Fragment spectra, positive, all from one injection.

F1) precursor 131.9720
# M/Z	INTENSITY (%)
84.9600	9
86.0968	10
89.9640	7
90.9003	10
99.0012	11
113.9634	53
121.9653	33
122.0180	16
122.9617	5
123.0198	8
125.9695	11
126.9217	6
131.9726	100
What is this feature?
Probably not a sample metabolite as such: iron adduct ion, FeC2H6NO2+. Retention time: 2.0 min.

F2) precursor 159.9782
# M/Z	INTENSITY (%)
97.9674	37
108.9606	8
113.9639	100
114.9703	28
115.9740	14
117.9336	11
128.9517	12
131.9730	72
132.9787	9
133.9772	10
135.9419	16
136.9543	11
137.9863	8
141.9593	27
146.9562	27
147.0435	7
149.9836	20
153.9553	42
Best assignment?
Reads as inorganic or metal-containing ion. Retention time: 2.0 min.

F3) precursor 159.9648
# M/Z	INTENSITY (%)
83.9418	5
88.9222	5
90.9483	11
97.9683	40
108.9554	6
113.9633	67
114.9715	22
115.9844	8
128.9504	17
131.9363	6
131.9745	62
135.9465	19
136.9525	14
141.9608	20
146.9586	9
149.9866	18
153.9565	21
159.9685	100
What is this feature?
Reads as inorganic or metal-containing ion. Retention time: 2.1 min.

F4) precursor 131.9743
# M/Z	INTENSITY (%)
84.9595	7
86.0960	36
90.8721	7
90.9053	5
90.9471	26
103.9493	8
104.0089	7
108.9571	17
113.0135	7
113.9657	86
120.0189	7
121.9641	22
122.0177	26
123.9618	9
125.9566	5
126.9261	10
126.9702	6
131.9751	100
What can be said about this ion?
Reads as inorganic or metal-containing ion. Retention time: 2.1 min.

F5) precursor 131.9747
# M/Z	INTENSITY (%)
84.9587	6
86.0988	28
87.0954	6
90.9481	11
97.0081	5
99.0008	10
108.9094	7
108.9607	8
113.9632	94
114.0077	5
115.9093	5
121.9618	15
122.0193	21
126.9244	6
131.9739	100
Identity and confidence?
Reads as inorganic or metal-containing ion. Retention time: 2.1 min.

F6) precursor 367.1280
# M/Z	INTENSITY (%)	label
163.0332	17
196.9575	8
207.0558	26	C13H7N2O+
221.0707	7	C14H9N2O+
225.0655	7	C13H9N2O2+
233.0698	7	C15H9N2O+
251.0763	20
277.0926	34	C14H15NO5+•
295.1104	9
298.7719	7
306.1350	7
321.0710	7
321.1228	100	C19H17N2O3+
322.1336	13
336.7977	7
342.9025	8
362.2235	7
365.1875	23
What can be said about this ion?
Ion formula probably C20H19N2O5+. Retention time: 2.2 min.

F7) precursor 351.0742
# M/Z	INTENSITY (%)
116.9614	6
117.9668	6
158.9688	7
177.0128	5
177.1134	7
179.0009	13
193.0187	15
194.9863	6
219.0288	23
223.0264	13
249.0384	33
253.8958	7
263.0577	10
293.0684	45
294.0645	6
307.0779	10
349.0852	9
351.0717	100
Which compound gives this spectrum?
Probably not a sample metabolite as such: iron adduct ion, FeC12H23O8+. A better scan would help confirm this. Retention time: 2.2 min.

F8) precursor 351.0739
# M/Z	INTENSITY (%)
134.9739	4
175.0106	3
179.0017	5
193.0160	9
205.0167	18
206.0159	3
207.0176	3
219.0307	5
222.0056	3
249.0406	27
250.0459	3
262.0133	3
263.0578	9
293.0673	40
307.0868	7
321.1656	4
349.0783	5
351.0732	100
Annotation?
Probably not a sample metabolite as such: iron adduct ion, FeC12H23O8+. Retention time: 2.2 min.

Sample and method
Species: Homo sapiens
Instrument: maXis
Preparation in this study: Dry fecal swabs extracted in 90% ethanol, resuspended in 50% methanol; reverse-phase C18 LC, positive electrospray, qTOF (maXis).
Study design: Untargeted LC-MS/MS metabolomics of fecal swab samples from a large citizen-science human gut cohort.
Material: feces
Extract: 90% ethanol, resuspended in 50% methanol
Title: AmericanGut3K dataset
